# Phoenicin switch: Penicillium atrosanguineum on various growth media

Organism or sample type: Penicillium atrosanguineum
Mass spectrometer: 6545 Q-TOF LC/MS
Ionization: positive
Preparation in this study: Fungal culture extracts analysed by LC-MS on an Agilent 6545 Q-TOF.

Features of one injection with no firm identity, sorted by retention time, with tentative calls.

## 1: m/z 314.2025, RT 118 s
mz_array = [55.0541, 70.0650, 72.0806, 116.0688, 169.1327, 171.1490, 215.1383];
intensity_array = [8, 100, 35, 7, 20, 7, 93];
Small ions: 72.0806 C4H10N+, 70.0650 C4H8N+, 55.0541 C4H7+. Commonly read as 70.0650 (proline immonium), though other structures fit. No confident formula. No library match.

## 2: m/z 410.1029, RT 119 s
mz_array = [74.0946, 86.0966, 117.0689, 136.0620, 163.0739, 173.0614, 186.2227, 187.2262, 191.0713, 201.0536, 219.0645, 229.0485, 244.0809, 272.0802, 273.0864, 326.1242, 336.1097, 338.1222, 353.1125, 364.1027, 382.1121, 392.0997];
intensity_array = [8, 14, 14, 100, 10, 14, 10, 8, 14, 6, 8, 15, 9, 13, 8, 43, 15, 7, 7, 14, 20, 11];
Small ions: 86.0966 C5H12N+. No confident formula. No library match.

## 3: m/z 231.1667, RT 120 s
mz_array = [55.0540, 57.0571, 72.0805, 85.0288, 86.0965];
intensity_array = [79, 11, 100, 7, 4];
No confident formula. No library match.

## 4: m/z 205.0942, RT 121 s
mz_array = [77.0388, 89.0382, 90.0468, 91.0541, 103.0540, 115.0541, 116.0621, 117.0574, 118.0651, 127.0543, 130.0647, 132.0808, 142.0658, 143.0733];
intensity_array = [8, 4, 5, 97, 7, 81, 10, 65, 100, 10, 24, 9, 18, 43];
Small ions: 91.0541 C7H7+, 77.0388 C6H5+. Commonly read as 91.0541 (benzyl or tropylium), though other structures fit. No confident formula. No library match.

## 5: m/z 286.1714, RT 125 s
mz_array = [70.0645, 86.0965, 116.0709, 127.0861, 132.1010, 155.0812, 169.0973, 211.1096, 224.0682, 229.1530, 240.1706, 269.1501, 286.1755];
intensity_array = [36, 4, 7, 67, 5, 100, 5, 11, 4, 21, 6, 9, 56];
Small ions: 70.0645 C4H8N+. Commonly read as 70.0645 (proline immonium), though other structures fit. No confident formula. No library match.

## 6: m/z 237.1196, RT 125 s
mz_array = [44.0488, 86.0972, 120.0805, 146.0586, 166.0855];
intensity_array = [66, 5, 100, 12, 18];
Small ions: 44.0488 C2H6N+. No confident formula. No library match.

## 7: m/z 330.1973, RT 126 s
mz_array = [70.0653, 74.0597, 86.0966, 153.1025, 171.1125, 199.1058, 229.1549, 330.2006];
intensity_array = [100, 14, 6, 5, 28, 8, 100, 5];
Small ions: 153.1025 C8H13N2O+, 86.0966 C5H12N+, 74.0597 C3H8NO+, 70.0653 C4H8N+. Commonly read as 70.0653 (proline immonium), though other structures fit. No confident formula. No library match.

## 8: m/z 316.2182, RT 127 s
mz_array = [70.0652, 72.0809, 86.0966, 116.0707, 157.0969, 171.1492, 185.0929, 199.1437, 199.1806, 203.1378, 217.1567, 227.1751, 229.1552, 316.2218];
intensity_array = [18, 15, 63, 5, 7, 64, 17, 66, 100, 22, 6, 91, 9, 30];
Small ions: 116.0707 C5H10NO2+, 86.0966 C5H12N+, 72.0809 C4H10N+, 70.0652 C4H8N+. Commonly read as 86.0966 (leucine or isoleucine immonium), 70.0652 (proline immonium), though other structures fit. No confident formula. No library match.

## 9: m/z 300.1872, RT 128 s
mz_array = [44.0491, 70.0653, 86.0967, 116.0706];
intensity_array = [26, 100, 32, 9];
Small ions: 86.0967 C5H12N+, 70.0653 C4H8N+, 44.0491 C2H6N+. Commonly read as 86.0967 (leucine or isoleucine immonium), 70.0653 (proline immonium), though other structures fit. No confident formula. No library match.

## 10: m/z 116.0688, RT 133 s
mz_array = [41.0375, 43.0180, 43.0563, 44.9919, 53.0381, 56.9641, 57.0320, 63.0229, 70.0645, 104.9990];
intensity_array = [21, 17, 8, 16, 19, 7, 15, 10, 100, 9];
Precursor loses CH2O2 to 70.0645, C2H5NO2 to 41.0375. Small ions: 70.0645 C4H8N+, 53.0381 C4H5+, 41.0375 C3H5+. Commonly read as 70.0645 (proline immonium), though other structures fit. No confident formula. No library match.

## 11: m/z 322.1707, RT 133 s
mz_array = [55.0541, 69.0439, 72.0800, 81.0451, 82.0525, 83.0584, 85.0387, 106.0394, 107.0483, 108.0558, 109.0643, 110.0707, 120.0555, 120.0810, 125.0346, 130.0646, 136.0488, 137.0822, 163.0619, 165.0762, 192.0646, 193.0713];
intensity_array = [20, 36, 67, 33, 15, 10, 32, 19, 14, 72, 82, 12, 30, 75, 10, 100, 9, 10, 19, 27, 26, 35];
ion = ["C4H7+", "C3H5N2+", "C4H10N+", "C4H5N2+", "", "C2H8N2Na+", "C3H5N2O+", "C5H4N3+", "C7H7O+", "C5H6N3+", "C7H9O+", "C5H8N3+", "C6H6N3+", "C8H10N+", "C5H5N2O2+ (C9H20NNaO2 lost)", "C9H8N+ (C5H17N2NaO4 lost)", "C4H7N3NaO+ (C10H18O3 lost)", "C8H11NO+•", "C9H9NO2+•", "", "", ""]
Ion formula probably C14H25N3NaO4+. This ion alone may not settle the call. (p = 0.64)

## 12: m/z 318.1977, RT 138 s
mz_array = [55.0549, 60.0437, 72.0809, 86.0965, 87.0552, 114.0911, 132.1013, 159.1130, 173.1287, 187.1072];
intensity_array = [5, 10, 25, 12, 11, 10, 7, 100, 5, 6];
Small ions: 87.0552 C3H7N2O+, 86.0965 C5H12N+, 72.0809 C4H10N+, 60.0437 C2H6NO+, 55.0549 C4H7+. No confident formula. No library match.

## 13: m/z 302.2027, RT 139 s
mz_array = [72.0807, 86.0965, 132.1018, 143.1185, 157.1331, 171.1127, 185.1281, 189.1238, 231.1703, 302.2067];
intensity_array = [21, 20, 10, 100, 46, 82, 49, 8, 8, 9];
Small ions: 143.1185 C7H15N2O+, 86.0965 C5H12N+, 72.0807 C4H10N+. Commonly read as 86.0965 (leucine or isoleucine immonium), though other structures fit. No confident formula. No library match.

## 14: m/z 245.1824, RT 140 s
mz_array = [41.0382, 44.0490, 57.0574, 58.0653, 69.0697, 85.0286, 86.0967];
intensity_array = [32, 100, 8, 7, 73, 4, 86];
Small ions: 44.0490 C2H6N+, 41.0382 C3H5+. No confident formula. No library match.

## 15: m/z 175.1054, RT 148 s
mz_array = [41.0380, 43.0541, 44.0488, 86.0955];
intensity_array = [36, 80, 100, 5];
Small ions: 86.0955 C5H12N+, 44.0488 C2H6N+, 41.0380 C3H5+. No confident formula. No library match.

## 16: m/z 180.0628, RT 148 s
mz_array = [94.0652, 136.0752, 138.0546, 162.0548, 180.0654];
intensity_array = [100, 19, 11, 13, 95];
Small ions: 94.0652 C6H8N+. Formula candidates: C7H11NNaO3+ (score 0.15, explains 63%). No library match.

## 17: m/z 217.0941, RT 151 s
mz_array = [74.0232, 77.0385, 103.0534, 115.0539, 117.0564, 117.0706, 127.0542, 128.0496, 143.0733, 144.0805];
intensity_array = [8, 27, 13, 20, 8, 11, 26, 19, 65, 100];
Small ions: 117.0706 C9H9+, 103.0534 C8H7+, 77.0385 C6H5+, 74.0232 C2H4NO2+. No confident formula. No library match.

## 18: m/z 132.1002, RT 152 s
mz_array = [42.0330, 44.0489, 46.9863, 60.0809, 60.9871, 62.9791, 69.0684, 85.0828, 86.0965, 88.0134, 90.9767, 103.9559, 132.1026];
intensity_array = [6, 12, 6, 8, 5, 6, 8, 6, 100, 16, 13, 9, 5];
Small ions: 86.0965 C5H12N+, 60.0809 C3H10N+, 44.0489 C2H6N+, 42.0330 C2H4N+. Commonly read as 86.0965 (leucine or isoleucine immonium), though other structures fit. No confident formula. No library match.

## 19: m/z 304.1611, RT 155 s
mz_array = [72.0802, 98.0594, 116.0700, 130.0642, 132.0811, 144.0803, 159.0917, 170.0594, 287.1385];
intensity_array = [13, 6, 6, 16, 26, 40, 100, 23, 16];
Small ions: 116.0700 C5H10NO2+, 72.0802 C4H10N+. Formula candidates: C14H23N3NaO3+ (score 0.12, explains 91%). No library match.

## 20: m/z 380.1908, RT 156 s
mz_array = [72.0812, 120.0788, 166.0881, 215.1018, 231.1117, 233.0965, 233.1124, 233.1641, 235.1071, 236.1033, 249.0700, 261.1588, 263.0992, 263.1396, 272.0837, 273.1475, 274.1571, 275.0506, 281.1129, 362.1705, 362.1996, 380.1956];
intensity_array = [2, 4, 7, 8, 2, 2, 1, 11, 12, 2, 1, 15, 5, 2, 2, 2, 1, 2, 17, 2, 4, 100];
Small ions: 72.0812 C4H10N+. No confident formula. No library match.

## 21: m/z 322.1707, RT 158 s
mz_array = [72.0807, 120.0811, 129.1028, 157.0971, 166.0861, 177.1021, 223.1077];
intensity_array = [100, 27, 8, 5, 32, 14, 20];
Small ions: 129.1028 C6H13N2O+, 120.0811 C8H10N+, 72.0807 C4H10N+. Commonly read as 120.0811 (phenylalanine immonium), though other structures fit. Formula candidates: C11H24N5O6+ (score 0.13, explains 87%). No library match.

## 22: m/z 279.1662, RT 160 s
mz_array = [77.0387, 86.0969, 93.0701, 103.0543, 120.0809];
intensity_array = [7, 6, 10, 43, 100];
Small ions: 93.0701 C7H9+, 86.0969 C5H12N+, 77.0387 C6H5+. Formula candidates: C10H23N4O5+ (score 0.08, explains 85%). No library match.
